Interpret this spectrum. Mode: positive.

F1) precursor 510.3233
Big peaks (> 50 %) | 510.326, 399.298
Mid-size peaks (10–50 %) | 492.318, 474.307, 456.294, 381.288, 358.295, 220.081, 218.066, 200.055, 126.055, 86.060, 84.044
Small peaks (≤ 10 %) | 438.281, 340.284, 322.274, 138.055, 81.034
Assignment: Small ions: 126.055 C6H8NO2+, 86.060 C4H8NO+, 84.044 C4H6NO+, 81.034 C5H5O+. Elutes at 260 s.

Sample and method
Source: Zea mays, Bacillus subtilis
Instrument: Q-Exactive
Preparation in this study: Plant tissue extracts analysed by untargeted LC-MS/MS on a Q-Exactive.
Time: time point T4
Material: seed
Study: Corn Time Laps II
